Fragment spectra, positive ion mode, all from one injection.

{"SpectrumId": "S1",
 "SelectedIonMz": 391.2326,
 "ions": [[55.055, 9, "C4H7+"], [67.055, 9, "C5H7+"], [69.071, 9, "C5H9+"], [71.050, 6, "C4H7O+"], [79.055, 10, "C6H7+"], [81.034, 6, "C5H5O+"], [81.071, 15, "C6H9+"], [85.029, 9, "C4H5O2+"], [85.065, 17, "C5H9O+"], [93.070, 14, "C7H9+"], [95.050, 13, "C6H7O+"], [95.086, 23, "C7H11+"], [99.044, 7, "C5H7O2+"], [99.081, 56, "C6H11O+"], [105.071, 6, "C8H9+"], [107.086, 16, "C8H11+"], [109.065, 8, "C7H9O+"], [109.102, 24, "C8H13+"], [111.081, 6, "C7H11O+"], [119.086, 6, "C9H11+"], [121.102, 6, "C9H13+"], [123.117, 9, "C9H15+"], [125.097, 9, "C8H13O+"], [133.102, 10, "C10H13+"], [135.117, 11, "C10H15+"], [137.096, 8, "C9H13O+"], [149.023, 44, "C8H5O3+"], [155.107, 11, "C9H15O2+"], [167.034, 6, "C8H7O4+"], [169.101, 6, "C13H13+"], [175.148, 8, "C13H19+"], [193.159, 20, "C13H21O+"], [211.169, 100, "C13H23O2+"], [229.181, 9, "C13H25O3+"], [247.134, 6], [251.166, 6]]}
C19H35O8+; most likely C19H34O8 as [M+H]+. No structure assigned. Collision energy 27.5.

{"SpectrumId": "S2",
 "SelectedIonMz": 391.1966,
 "ions": [[53.039, 9, "C4H5+"], [55.055, 8, "C4H7+"], [57.034, 5, "C3H5O+"], [57.071, 9, "C4H9+"], [67.055, 6, "C5H7+"], [69.034, 45, "C4H5O+"], [69.071, 32, "C5H9+"], [71.050, 12, "C4H7O+"], [79.055, 5, "C6H7+"], [81.034, 49, "C5H5O+"], [81.071, 9, "C6H9+"], [83.086, 14, "C6H11+"], [85.029, 33, "C4H5O2+"], [85.065, 3], [87.008, 14, "C3H3O3+"], [93.070, 6, "C7H9+"], [95.049, 3], [95.086, 7, "C7H11+"], [97.029, 7, "C5H5O2+"], [99.045, 18, "C5H7O2+"], [105.070, 4, "C8H9+"], [107.086, 5, "C8H11+"], [109.029, 43, "C6H5O2+"], [109.101, 6, "C8H13+"], [121.101, 4], [125.096, 4, "C8H13O+"], [125.133, 3], [127.039, 100, "C6H7O3+"], [137.060, 5, "C8H9O2+"], [143.143, 4, "C9H19O+"], [149.023, 24, "C8H5O3+"], [167.034, 4, "C8H7O4+"], [211.169, 9, "C13H23O2+"], [213.040, 9, "C9H9O6+"], [231.050, 36, "C9H11O7+"], [391.192, 7, "precursor"]]}
Tentative composition C18H31O9+. Collision energy 27.5.

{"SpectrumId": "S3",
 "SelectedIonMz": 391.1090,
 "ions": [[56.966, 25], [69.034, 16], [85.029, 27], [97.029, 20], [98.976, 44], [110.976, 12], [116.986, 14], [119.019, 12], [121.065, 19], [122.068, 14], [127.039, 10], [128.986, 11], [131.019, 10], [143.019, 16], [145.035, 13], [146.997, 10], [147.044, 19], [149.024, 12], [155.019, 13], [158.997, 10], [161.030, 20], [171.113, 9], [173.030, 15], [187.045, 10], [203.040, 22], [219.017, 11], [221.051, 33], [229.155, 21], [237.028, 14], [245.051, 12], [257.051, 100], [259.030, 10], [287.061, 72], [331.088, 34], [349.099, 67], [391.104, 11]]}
Neutral losses: C2H2O to 349.099, C2H4O2 to 331.088, C6H10O4 to 245.051. Low-mass fragments fit 171.113 C8H15N2O2+, 127.039 C6H7O3+, 121.065 C8H9O+, 97.029 C5H5O2+, 85.029 C4H5O2+. Collision energy 27.5.

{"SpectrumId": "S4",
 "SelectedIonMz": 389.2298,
 "ions": [[55.055, 1, "C4H7+"], [69.071, 1, "C5H9+"], [79.055, 1, "C6H7+"], [81.034, 1, "C5H5O+"], [81.070, 1, "C6H9+"], [91.055, 1, "C7H7+"], [93.070, 1, "C7H9+"], [95.086, 1, "C7H11+"], [97.101, 1, "C7H13+"], [107.086, 1, "C8H11+"], [189.113, 1, "C9H17O4+"], [314.314, 1], [389.230, 100, "precursor"]]}
Tentative composition C21H34NaO5+. Collision energy 27.5.

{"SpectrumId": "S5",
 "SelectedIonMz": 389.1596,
 "ions": [[55.019, 39, "C3H3O+"], [65.039, 7, "C5H5+"], [67.055, 6, "C5H7+"], [69.034, 4, "C4H5O+"], [79.055, 5, "C6H7+"], [81.070, 5, "C6H9+"], [85.029, 10, "C4H5O2+"], [93.070, 5, "C7H9+"], [95.050, 5, "C6H7O+"], [95.086, 4], [103.055, 15, "C8H7+"], [107.050, 7, "C7H7O+"], [121.065, 5, "C8H9O+"], [123.044, 10, "C7H7O2+"], [129.070, 11, "C10H9+"], [131.049, 21, "C9H7O+"], [137.060, 35, "C8H9O2+"], [149.060, 13, "C9H9O2+"], [157.065, 7, "C11H9O+"], [160.052, 5], [161.060, 4, "C10H9O2+"], [163.075, 7, "C10H11O2+"], [167.071, 19, "C9H11O3+"], [171.066, 4, "C8H11O4+"], [175.076, 12, "C11H11O2+"], [177.055, 36, "C10H9O3+"], [181.050, 100, "C9H9O4+"], [189.091, 11, "C12H13O2+"], [209.081, 54, "C11H13O4+"], [217.085, 7, "C13H13O3+"], [219.102, 6, "C13H15O3+"], [249.091, 4], [277.086, 7, "C18H13O3+"], [339.125, 10], [371.150, 16, "C21H23O6+"], [389.160, 72, "precursor"]]}
C21H25O7+; most likely C21H24O7 as [M+H]+. No structure assigned. Class: Furanoid lignans. Collision energy 27.5.
Ranked candidates for C21H24O7 [M+H]+: Medioresil, COc1cc(C2OCC3C(c4cc(OC)c(O)c(OC)c4)OCC23)ccc1O 12%; COc1cc(CC2COCC2C(=O)c2cc(OC)c(O)c(OC)c2)ccc1O (in silico) 11%; none of these 77%

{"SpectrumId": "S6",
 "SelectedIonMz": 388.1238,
 "ions": [[65.039, 1], [91.055, 11, "C7H7+"], [94.066, 2], [119.049, 25, "C8H7O+"], [122.060, 5], [147.044, 100, "C9H7O2+"], [167.071, 1], [168.075, 1], [388.128, 1, "precursor"]]}
C16H22NO10+; most likely C16H18O10 as [M+NH4]+. No structure assigned. Collision energy 27.5.

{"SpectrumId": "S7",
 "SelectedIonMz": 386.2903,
 "ions": [[55.055, 28, "C4H7+"], [67.055, 50, "C5H7+"], [69.071, 26, "C5H9+"], [69.970, 58], [79.055, 69, "C6H7+"], [81.071, 56, "C6H9+"], [91.055, 59, "C7H7+"], [93.071, 85, "C7H9+"], [95.086, 36, "C7H11+"], [105.070, 84, "C8H9+"], [107.086, 47, "C8H11+"], [119.086, 62, "C9H11+"], [121.101, 49, "C9H13+"], [131.086, 14, "C10H11+"], [133.101, 56, "C10H13+"], [135.117, 42, "C10H15+"], [143.086, 15, "C11H11+"], [147.117, 39, "C11H15+"], [149.132, 15, "C11H17+"], [159.117, 22, "C12H15+"], [161.133, 25, "C12H17+"], [171.117, 23, "C13H15+"], [175.149, 16, "C13H19+"], [241.196, 37, "C18H25+"], [259.206, 100, "C18H27O+"], [294.215, 33], [351.253, 62, "C21H35O4+"]]}
Tentatively the lipid MG 18:3;O (C21H36O5, [M+NH4]+). Collision energy 27.5.

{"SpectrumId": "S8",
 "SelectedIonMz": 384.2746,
 "ions": [[55.055, 28, "C4H7+"], [56.050, 11, "C3H6N+"], [57.034, 19, "C3H5O+"], [67.055, 100, "C5H7+"], [68.058, 11], [69.071, 38, "C5H9+"], [79.055, 54, "C6H7+"], [81.071, 81, "C6H9+"], [83.050, 14, "C5H7O+"], [83.086, 16, "C6H11+"], [91.055, 49, "C7H7+"], [93.071, 56, "C7H9+"], [95.050, 16, "C6H7O+"], [95.086, 30, "C7H11+"], [97.065, 11, "C6H9O+"], [98.097, 26, "C6H12N+"], [105.070, 41, "C8H9+"], [107.086, 32, "C8H11+"], [109.102, 26, "C8H13+"], [110.105, 15], [117.070, 16, "C9H9+"], [119.086, 26, "C9H11+"], [121.101, 16, "C9H13+"], [131.086, 18, "C10H11+"], [133.101, 23, "C10H13+"], [145.101, 15, "C11H13+"], [149.096, 17, "C10H13O+"], [159.117, 12, "C12H15+"], [204.138, 18, "C13H18NO+"], [268.192, 23, "C15H26NO3+"], [269.175, 77, "C15H25O4+"], [275.201, 20, "C18H27O2+"], [286.202, 18, "C15H28NO4+"], [349.238, 15, "C21H33O4+"], [366.265, 69, "C21H36NO4+"], [384.275, 24, "precursor"]]}
C21H38NO5+; most likely C21H37NO5 as [M+H]+. No structure assigned. Collision energy 27.5.

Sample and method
Organism listed for the study: Robinia pseudoacacia
Instrument: Q Exactive
Study: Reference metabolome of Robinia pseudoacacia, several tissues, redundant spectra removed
